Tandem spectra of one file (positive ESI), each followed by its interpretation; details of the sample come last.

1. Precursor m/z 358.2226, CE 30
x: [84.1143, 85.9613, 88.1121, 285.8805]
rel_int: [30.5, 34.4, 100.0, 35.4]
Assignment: Best ion formula, uncertain: C18H32NO6+. This ion alone may not settle the call. Some main peaks are unassigned, so the spectrum may be mixed. The spectrum may be mixed. Retention time: 7.3 min.

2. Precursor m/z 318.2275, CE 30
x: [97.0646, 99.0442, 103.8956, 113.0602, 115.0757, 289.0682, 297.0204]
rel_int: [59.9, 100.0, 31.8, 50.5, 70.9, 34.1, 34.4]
ann: ["C6H9O+", "C5H7O2+", null, "C6H9O2+", "C6H11O2+", null, null]
Assignment: Best ion formula, uncertain: C16H32NO5+. Estimated probability 0.70. The spectrum may be mixed. Retention time: 7.3 min.

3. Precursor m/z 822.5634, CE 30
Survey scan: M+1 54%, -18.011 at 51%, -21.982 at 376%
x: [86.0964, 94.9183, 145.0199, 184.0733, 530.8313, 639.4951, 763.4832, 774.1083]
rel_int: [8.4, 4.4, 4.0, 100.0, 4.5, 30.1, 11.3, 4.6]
ann: ["C5H12N+", null, null, null, null, null, null, null]
Assignment: Best ion formula, uncertain: C44H82NNaO9P+. Class: Glycerophospholipids. This ion alone may not settle the call. Estimated probability 0.84. Retention time: 7.3 min.

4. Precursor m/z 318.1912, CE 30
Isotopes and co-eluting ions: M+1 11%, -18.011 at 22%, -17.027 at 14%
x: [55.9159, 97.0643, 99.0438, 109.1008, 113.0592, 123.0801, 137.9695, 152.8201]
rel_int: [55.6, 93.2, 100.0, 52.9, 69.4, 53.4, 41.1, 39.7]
ann: [null, "C6H9O+", "C5H7O2+", "C8H13+", "C6H9O2+", "C8H11O+", null, null]
Assignment: The ion is C15H28NO6+. This scan alone may not settle the call. Estimated probability 0.92. Retention time: 7.3 min.

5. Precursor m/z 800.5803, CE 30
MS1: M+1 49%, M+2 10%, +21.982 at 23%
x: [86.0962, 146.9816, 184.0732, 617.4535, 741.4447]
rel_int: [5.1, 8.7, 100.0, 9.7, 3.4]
ann: ["C5H12N+", null, "C5H15NO4P+", "C34H66O7P+", null]
Assignment: C44H83NO9P+; most likely C44H82NO9P as [M+H]+. No structure assigned. Class: Glycerophospholipids. Estimated probability 0.74. Retention time: 7.3 min.

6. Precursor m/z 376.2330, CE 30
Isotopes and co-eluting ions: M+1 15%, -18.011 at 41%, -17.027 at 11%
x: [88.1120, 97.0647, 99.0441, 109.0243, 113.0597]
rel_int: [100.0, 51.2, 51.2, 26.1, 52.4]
ann: ["C5H14N+", "C6H9O+", "C5H7O2+", null, "C6H9O2+"]
Assignment: Best ion formula, uncertain: C18H34NO7+. This scan alone may not settle the call. Estimated probability 0.88. Retention time: 7.3 min.

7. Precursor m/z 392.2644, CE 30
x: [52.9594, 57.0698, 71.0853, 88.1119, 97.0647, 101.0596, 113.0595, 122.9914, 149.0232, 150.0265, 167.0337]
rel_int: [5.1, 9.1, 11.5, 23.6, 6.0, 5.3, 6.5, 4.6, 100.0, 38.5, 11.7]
ann: [null, "C4H9+", "C5H11+", "C5H14N+", "C6H9O+", "C5H9O2+", "C6H9O2+", "C2H3O6+", "C8H5O3+", null, "C8H7O4+"]
Assignment: Best ion formula, uncertain: C19H38NO7+. This ion alone may not settle the call. Estimated probability 0.79. The spectrum may be mixed. Retention time: 7.3 min.

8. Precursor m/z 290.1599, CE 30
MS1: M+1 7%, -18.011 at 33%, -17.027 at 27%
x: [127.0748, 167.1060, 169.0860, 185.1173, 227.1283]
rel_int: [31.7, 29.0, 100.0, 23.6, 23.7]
ann: ["C7H11O2+", "C10H15O2+", "C9H13O3+", "C10H17O3+", "C12H19O4+ (CH5NO2 lost)"]
Assignment: C13H24NO6+; most likely C13H20O6 as [M+NH4]+. No structure assigned. Estimated probability 0.85. Retention time: 7.3 min.

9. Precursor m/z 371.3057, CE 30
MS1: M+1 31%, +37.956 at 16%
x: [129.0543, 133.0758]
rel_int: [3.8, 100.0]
ann: [null, "C8H9N2+"]
Assignment: C24H39N2O+; most likely C24H38N2O as [M+H]+. No structure assigned. Estimated probability 0.75. Retention time: 7.3 min.

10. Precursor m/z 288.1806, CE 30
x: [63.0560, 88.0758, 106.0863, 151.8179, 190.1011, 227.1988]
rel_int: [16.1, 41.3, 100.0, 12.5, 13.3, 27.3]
ann: [null, "C4H10NO+", "C4H12NO2+", null, null, null]
Assignment: The ion is C14H26NO5+. This scan alone may not settle the call. Estimated probability 0.96. The spectrum may be mixed. Retention time: 7.3 min.

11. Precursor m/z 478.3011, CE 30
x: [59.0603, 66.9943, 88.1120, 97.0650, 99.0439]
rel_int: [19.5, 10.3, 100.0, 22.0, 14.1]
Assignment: Low-mass fragments fit 99.0439 C5H7O2+, 97.0650 C6H9O+, 88.1120 C5H14N+, 59.0603 C2H7N2+. The spectrum may be mixed. Retention time: 7.3 min.

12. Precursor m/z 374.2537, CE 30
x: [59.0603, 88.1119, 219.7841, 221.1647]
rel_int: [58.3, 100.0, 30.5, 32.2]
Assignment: Best ion formula, uncertain: C19H36NO6+. This scan alone may not settle the call. Some main peaks are unassigned, so the spectrum may be mixed. The spectrum may be mixed. Retention time: 7.3 min.

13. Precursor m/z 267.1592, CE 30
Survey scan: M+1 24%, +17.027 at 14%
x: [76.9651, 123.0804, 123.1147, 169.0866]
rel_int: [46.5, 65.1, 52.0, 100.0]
ann: [null, "C8H11O+", null, "C9H13O3+ (C6H10O lost)"]
Assignment: Best ion formula, uncertain: C15H23O4+. This scan alone may not settle the call. Estimated probability 0.88. Retention time: 7.3 min.

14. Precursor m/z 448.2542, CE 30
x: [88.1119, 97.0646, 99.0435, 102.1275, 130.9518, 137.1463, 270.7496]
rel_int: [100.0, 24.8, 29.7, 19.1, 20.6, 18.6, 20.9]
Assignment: Low-mass fragments fit 102.1275 C6H16N+, 99.0435 C5H7O2+, 97.0646 C6H9O+, 88.1119 C5H14N+. The spectrum may be mixed. Retention time: 7.3 min.

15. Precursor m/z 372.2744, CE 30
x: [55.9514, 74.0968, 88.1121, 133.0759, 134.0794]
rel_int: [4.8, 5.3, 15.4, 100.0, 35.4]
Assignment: The ion is C20H38NO5+. This scan alone may not settle the call. Some main peaks are unassigned, so the spectrum may be mixed. The spectrum may be mixed. Retention time: 7.3 min.

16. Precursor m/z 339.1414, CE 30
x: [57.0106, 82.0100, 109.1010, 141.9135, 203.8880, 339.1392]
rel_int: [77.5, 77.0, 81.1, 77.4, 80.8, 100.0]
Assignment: Best ion formula, uncertain: C15H24NaO7+. This ion alone may not settle the call. Some main peaks are unassigned, so the spectrum may be mixed. The spectrum may be mixed. Retention time: 7.3 min.

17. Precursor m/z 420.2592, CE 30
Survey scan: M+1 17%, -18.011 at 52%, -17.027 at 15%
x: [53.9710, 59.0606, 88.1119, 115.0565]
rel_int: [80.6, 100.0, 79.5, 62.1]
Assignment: Best ion formula, uncertain: C20H38NO8+. This scan alone may not settle the call. Retention time: 7.3 min.

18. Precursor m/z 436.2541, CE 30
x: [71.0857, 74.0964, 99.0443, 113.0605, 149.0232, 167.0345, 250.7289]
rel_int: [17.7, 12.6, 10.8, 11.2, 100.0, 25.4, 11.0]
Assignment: Low-mass fragments fit 99.0443 C5H7O2+, 74.0964 C4H12N+, 71.0857 C5H11+. The spectrum may be mixed. Retention time: 7.3 min.

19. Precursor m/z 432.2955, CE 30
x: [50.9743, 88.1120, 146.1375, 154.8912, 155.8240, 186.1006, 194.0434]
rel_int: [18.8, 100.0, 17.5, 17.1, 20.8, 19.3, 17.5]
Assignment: Best ion formula, uncertain: C22H42NO7+. This scan alone may not settle the call. The spectrum may be mixed. Retention time: 7.3 min.

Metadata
Organism or sample type: Caenorhabditis elegans
Mass spectrometer: Thermo Orbitrap ID-X Tribrid
Method: positive mode lipidomics, C18
Genotype: osm-8(dr170) mutant
Material: whole worms (day 1 adults)
Medium: NGM plates with OP50, 51 mM NaCl
Time: day 1 adult
Run details: sample source: C.Elegans tissue
Project: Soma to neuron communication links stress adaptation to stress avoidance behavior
